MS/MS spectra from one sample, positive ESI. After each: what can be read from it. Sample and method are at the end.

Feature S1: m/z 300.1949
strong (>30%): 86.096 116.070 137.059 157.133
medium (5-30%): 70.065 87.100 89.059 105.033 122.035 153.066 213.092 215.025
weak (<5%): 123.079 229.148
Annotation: Best ion formula, uncertain: C14H26N3O4+. A better scan would help confirm this. Estimated probability 0.59. Retention 2.1 min.
Fragment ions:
  70.065 C4H8N+
  86.096 C5H12N+
  105.033 C7H5O+
  116.070 C5H10NO2+
  122.035 C5H4N3O+
  137.059 C8H9O2+
  153.066 C7H9N2O2+
  157.133 C8H17N2O+
Possible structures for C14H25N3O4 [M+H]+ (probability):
  Ala-Ile-Pro, CCC(C)C(NC(=O)C(C)N)C(=O)N1CCCC1C(=O)O (0.06)
  Ala-Leu-Pro, CC(C)CC(NC(=O)C(C)N)C(=O)N1CCCC1C(=O)O (0.05)
  something else (0.89)

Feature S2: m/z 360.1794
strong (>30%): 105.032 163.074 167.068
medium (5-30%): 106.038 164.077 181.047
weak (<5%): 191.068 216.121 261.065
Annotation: [M+NH4]+ of C20H22O5; best candidate, uncertain: Di(propylene glycol) dibenzoate, CC(COCC(C)OC(=O)c1ccccc1)OC(=O)c1ccccc1. Likely class: Benzene and substituted derivatives. Estimated probability 0.61. Retention 2.4 min.
Fragment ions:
  105.032 C7H5O+
  163.074 C10H11O2+
  167.068 C9H11O3+
  181.047 C9H9O4+
  191.068 C11H11O3+
  216.121 C10H18NO4+
Possible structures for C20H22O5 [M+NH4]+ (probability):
  Di(propylene glycol) dibenzoate, CC(COCC(C)OC(=O)c1ccccc1)OC(=O)c1ccccc1 (0.61)
  2-(2-benzoyloxypropoxy)propyl benzoate, CC(COC(=O)c1ccccc1)OCC(C)OC(=O)c1ccccc1 (0.14)
  2-(1-benzoyloxypropan-2-yloxy)propyl benzoate, CC(COC(=O)c1ccccc1)OC(C)COC(=O)c1ccccc1 (0.06)
  3-(3-benzoyloxypropoxy)propyl benzoate, O=C(OCCCOCCCOC(=O)c1ccccc1)c1ccccc1 (0.04)
  something else (0.15)

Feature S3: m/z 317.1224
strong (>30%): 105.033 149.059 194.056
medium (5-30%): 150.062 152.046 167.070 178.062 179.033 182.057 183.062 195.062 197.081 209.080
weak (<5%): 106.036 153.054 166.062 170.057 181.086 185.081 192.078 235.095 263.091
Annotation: Best ion formula, uncertain: C14H21O8+. This spectrum alone may not be enough to confirm it. Estimated probability 0.68. Retention 2.5 min.
Fragment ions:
  105.033 C7H5O+
  149.059 C9H9O2+
  167.070 C9H11O3+
  197.081 C10H13O4+
  209.080 C11H13O4+
  235.095 C13H15O4+ (loss of CH6O4)
  263.091 C14H15O5+ (loss of 3 H2O)

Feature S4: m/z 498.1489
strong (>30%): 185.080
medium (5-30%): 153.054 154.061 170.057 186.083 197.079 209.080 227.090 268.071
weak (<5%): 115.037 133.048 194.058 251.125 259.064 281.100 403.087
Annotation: Best ion formula, uncertain: C19H29N3NaO9S+. Another ion of the same compound would help confirm this. Estimated probability 0.63. Retention 2.5 min.
Fragment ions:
  153.054 C8H9O3+
  185.080 C9H13O4+

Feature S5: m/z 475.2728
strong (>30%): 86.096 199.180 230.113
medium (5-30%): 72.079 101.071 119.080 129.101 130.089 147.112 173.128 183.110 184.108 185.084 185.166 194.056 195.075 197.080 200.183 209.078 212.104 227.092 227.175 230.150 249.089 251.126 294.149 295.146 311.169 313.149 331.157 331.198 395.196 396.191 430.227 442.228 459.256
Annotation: By mass alone: 101.071 C4H9N2O+, 86.096 C5H12N+, 72.079 C4H10N+. Commonly read as 86.096 (leucine or isoleucine immonium), though other structures fit. Formula: undetermined. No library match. Retention 2.6 min.

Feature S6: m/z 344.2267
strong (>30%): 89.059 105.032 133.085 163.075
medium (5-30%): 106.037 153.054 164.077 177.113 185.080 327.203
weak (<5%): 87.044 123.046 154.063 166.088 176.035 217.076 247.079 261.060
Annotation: [M+NH4]+ of C14H30O8, probably heptaethylene glycol, OCCOCCOCCOCCOCCOCCOCCO. Likely class: Organooxygen compounds. Estimated probability 0.88. Retention 2.6 min.
Fragment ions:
  89.059 C4H9O2+
  105.032 C7H5O+
  133.085 C6H13O3+
  153.054 C8H9O3+
  163.075 C10H11O2+
  177.113 C8H17O4+
  185.080 C9H13O4+
  327.203 C14H31O8+ (loss of NH3)
Possible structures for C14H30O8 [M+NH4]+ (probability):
  heptaethylene glycol, OCCOCCOCCOCCOCCOCCOCCO (0.88)
  something else (0.12)

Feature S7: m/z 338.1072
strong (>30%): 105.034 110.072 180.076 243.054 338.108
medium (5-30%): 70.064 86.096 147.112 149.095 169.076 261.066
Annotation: By mass alone: 86.096 C5H12N+, 70.064 C4H8N+. Commonly read as 86.096 (leucine or isoleucine immonium), 70.064 (proline immonium), though other structures fit. Formula: undetermined. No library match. Retention 2.7 min.

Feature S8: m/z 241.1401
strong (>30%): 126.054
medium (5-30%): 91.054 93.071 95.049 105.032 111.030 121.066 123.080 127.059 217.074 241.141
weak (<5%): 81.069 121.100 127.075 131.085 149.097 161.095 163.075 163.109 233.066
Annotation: By mass alone: 93.071 C7H9+. Tentative formulas, best first: C8H21N2O6+ 0.09. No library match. Retention 2.7 min.

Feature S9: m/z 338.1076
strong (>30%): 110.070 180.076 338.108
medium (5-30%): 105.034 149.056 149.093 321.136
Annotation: [M+Na]+ of C18H18O5; best candidate, uncertain: Diethylene glycol dibenzoate, O=C(OCCOCCOC(=O)c1ccccc1)c1ccccc1. What was isolated is the M+1 isotope of that ion. Estimated probability 0.63. Retention 2.7 min.

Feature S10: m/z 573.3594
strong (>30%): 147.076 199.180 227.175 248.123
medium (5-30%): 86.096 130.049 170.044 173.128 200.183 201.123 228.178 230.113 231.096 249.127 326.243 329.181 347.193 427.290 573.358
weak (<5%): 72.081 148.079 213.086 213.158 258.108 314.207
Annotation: Tentatively CCC(C)C(NC(=O)C(N)CC(C)C)C(=O)NC(C(=O)NC(C(=O)NC(CCC(N)=O)C(=O)O)C(C)O)C(C)C or a related isomer (C26H48N6O8, [M+H]+). Estimated probability 0.52. Retention 2.8 min.
Fragment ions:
  86.096 C5H12N+
  130.049 C5H8NO3+
  147.076 C5H11N2O3+
  173.128 C8H17N2O2+
  199.180 C11H23N2O+
  201.123 C9H17N2O3+
  227.175 C12H23N2O2+
  230.113 C9H16N3O4+
  248.123 C9H18N3O5+
  326.243 C17H32N3O3+
  329.181 C14H25N4O5+
  347.193 C14H27N4O6+
  573.358 C26H49N6O8+ (precursor)
Possible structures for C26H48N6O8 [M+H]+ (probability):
  CCC(C)C(NC(=O)C(N)CC(C)C)C(=O)NC(C(=O)NC(C(=O)NC(CCC(N)=O)C(=O)O)C(C)O)C(C)C (0.25)
  something else (0.75)

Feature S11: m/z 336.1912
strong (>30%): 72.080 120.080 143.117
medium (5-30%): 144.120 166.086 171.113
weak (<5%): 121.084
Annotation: Tentatively Ala-Val-Phe, CC(N)C(=O)NC(C(=O)NC(Cc1ccccc1)C(=O)O)C(C)C or a related isomer (C17H25N3O4, [M+H]+). Likely class: Polypeptides. Estimated probability 0.53. Retention 2.8 min.
Fragment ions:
  72.080 C4H10N+
  120.080 C8H10N+
  143.117 C7H15N2O+
  166.086 C9H12NO2+
  171.113 C8H15N2O2+
Possible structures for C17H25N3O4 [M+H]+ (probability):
  Ala-Val-Phe, CC(N)C(=O)NC(C(=O)NC(Cc1ccccc1)C(=O)O)C(C)C (0.25)
  Val-Ala-Phe, CC(NC(=O)C(N)C(C)C)C(=O)NC(Cc1ccccc1)C(=O)O (0.07)
  something else (0.68)

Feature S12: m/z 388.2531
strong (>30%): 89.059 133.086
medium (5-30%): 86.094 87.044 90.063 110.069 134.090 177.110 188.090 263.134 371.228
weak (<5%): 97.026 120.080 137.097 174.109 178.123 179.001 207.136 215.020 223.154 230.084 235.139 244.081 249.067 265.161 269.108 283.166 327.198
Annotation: [M+NH4]+ of C16H34O9, probably Octaethylene glycol, OCCOCCOCCOCCOCCOCCOCCOCCO. Estimated probability 0.84. Retention 2.8 min.
Fragment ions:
  87.044 C4H7O2+
  89.059 C4H9O2+
  133.086 C6H13O3+
  137.097 C9H13O+
  177.110 C8H17O4+
  188.090 C8H14NO4+
  223.154 C10H23O5+
  327.198 C14H31O8+ (loss of C2H7NO)
  371.228 C16H35O9+ (loss of NH3)
Possible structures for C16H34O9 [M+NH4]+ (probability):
  Octaethylene glycol, OCCOCCOCCOCCOCCOCCOCCOCCO (0.84)
  something else (0.16)

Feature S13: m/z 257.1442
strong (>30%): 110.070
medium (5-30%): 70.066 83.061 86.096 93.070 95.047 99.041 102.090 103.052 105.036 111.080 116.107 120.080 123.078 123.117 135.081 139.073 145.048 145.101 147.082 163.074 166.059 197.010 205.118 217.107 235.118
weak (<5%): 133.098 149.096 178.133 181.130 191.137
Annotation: By mass alone: 123.117 C9H15+, 86.096 C5H12N+, 83.061 C4H7N2+, 70.066 C4H8N+. Commonly read as 70.066 (proline immonium), though other structures fit. Formula: undetermined. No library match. Retention 2.9 min.

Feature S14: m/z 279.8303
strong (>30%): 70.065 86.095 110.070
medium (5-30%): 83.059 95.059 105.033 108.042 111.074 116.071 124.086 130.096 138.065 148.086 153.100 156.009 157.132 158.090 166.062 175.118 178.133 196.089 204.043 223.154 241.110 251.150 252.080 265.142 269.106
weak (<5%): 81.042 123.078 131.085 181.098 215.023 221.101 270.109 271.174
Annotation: By mass alone: 70.065 C4H8N+. Commonly read as 70.065 (proline immonium), though other structures fit. Formula: undetermined. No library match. Retention 2.9 min.

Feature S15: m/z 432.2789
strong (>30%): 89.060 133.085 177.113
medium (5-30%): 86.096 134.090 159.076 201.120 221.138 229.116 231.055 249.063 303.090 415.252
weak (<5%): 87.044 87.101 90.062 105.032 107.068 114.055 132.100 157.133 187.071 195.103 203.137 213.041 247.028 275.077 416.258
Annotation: [M+NH4]+ of C18H38O10, probably Nonaethylene glycol, OCCOCCOCCOCCOCCOCCOCCOCCOCCO. Likely class: Organooxygen compounds. Estimated probability 0.83. Retention 3.0 min.
Fragment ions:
  87.044 C4H7O2+
  89.060 C4H9O2+
  105.032 C7H5O+
  133.085 C6H13O3+
  177.113 C8H17O4+
  221.138 C10H21O5+
  415.252 C18H39O10+ (loss of NH3)
Possible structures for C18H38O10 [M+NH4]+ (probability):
  Nonaethylene glycol, OCCOCCOCCOCCOCCOCCOCCOCCOCCO (0.83)
  something else (0.17)

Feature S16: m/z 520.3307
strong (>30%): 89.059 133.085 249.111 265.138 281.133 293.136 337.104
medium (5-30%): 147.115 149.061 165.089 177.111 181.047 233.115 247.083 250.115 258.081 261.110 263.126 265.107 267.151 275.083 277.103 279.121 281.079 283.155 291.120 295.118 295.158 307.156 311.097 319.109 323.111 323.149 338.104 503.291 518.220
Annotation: Tentatively undecaethylene glycol, OCCOCCOCCOCCOCCOCCOCCOCCOCCOCCOCCO or a related isomer (C22H46O12, [M+NH4]+). Retention 3.2 min.

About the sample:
Organism or sample type: Homo sapiens
MS platform: maXis
Preparation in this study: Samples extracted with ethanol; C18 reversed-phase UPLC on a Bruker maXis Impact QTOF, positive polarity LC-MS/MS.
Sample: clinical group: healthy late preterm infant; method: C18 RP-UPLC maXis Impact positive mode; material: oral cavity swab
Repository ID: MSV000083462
